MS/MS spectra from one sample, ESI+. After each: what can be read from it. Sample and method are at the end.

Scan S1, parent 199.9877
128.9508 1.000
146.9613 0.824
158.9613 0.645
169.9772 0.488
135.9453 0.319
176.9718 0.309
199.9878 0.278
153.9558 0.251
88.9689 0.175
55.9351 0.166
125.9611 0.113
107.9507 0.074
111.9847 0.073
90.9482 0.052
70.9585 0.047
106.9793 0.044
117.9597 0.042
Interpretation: Likely inorganic or metal-containing ion. RT = 487 s

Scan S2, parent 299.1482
207.1014 1.000 (C12H15O3+)
221.1171 0.815 (C13H17O3+)
165.0909 0.746 (C10H13O2+)
249.1487 0.728
225.1122 0.694 (C12H17O4+)
267.1233 0.679 (C14H19O5+)
239.1067 0.649
239.1433 0.635
189.0911 0.585 (C12H13O2+)
249.1117 0.552 (C14H17O4+)
239.1280 0.503 (C13H19O4+)
299.1462 0.498 (C15H23O6+ precursor)
179.1067 0.497 (C11H15O2+)
235.0963 0.489 (C13H15O4+)
133.1015 0.477 (C10H13+)
225.1276 0.431
193.0861 0.424 (C11H13O3+)
203.1068 0.419 (C13H15O2+)
Interpretation: Ion C15H23O6+, likely [M+H]+ of C15H22O6; structure open. A better scan would help confirm this. RT = 486 s

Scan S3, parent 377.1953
347.1483 1.000
319.1534 0.967
361.1643 0.936 (C20H25O6+)
301.1436 0.915 (C18H21O4+)
361.2008 0.896
259.1335 0.742 (C16H19O3+)
287.1273 0.720 (C17H19O4+)
241.1226 0.696 (C16H17O2+)
329.1386 0.689 (C19H21O5+)
273.1484 0.600 (C17H21O3+)
329.1745 0.562 (C20H25O4+)
287.1633 0.538
255.1383 0.513 (C17H19O2+)
245.1171 0.497 (C15H17O3+)
273.1118 0.490 (C16H17O4+)
269.1532 0.485 (C18H21O2+)
305.1379 0.473
227.1063 0.473 (C15H15O2+)
Interpretation: Ion C21H29O6+, likely [M+H]+ of C21H28O6; structure open. RT = 490 s

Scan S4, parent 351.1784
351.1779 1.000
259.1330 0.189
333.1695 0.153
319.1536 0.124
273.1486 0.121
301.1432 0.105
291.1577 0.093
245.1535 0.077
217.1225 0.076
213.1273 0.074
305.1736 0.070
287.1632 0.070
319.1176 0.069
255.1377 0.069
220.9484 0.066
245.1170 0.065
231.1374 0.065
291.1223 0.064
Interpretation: Neutral losses: H2O to 333.1695, CH4O to 319.1536, CH2O2 to 305.1736, C2H4O2 to 291.1577. No confident formula. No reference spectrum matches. RT = 489 s

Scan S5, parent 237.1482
237.1485 1.000 (C14H21O3+ precursor)
111.0444 0.660 (C6H7O2+)
216.0001 0.381
219.1378 0.380 (C14H19O2+)
177.1273 0.288 (C12H17O+)
177.0911 0.235 (C11H13O2+)
121.1014 0.221 (C9H13+)
205.1222 0.190 (C13H17O2+)
107.0859 0.178 (C8H11+)
119.0859 0.173 (C9H11+)
95.0860 0.165 (C7H11+)
159.1169 0.164 (C12H15+)
205.0863 0.146
163.1115 0.145 (C11H15O+)
149.0961 0.144 (C10H13O+)
191.1430 0.139 (C13H19O+)
179.1063 0.130 (C11H15O2+)
135.0806 0.130 (C9H11O+)
Interpretation: Ion C14H21O3+, likely [M+H]+ of C14H20O3; structure open. RT = 489 s

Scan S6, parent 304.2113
215.1225 1.000
223.1691 0.606 (C14H23O2+)
173.1326 0.522 (C13H17+)
209.1537 0.447 (C13H21O2+)
269.1748 0.395 (C15H25O4+)
136.1121 0.390
191.1430 0.386 (C13H19O+)
215.1357 0.385
237.1482 0.379 (C14H21O3+)
91.0548 0.317 (C7H7+)
255.1593 0.289 (C14H23O4+)
193.1587 0.183 (C13H21O+)
287.1849 0.179 (C15H27O5+)
227.1276 0.176 (C12H19O4+)
219.1379 0.174 (C14H19O2+)
182.1176 0.165
107.0859 0.151 (C8H11+)
95.0860 0.141 (C7H11+)
Interpretation: Tentative composition C15H30NO5+. A better scan would help confirm this. RT = 484 s

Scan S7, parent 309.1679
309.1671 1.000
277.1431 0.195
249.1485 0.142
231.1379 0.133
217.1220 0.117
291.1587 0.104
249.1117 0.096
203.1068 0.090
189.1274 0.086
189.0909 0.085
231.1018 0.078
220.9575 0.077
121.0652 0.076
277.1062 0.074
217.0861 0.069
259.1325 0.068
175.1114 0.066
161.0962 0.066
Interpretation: Neutral losses: H2O to 291.1587, CH4O to 277.1431, C2H4O2 to 249.1485. No confident formula. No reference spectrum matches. RT = 484 s

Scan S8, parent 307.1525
307.1520 1.000 (C15H24NaO5+ precursor)
247.1329 0.389 (C15H19O3+)
275.1274 0.345
289.1435 0.244
289.1796 0.238
187.1118 0.228 (C13H15O+)
215.1066 0.221 (C14H15O2+)
229.1222 0.217 (C15H17O2+)
261.1479 0.154
201.1274 0.152 (C14H17O+)
219.1378 0.149 (C14H19O2+)
233.1174 0.141 (C14H17O3+)
173.0962 0.139 (C12H13O+)
257.1174 0.138
247.1690 0.135
247.0977 0.131
119.0857 0.123 (C9H11+)
205.1219 0.120 (C13H17O2+)
Interpretation: Tentative composition C15H24NaO5+. This ion alone may not settle the call. RT = 494 s

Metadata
Source given for the study: environmental samples
Sample: extract: PPL solid-phase extraction; method: laboratory 8; material: algae extract 5% in marine DOM
Title: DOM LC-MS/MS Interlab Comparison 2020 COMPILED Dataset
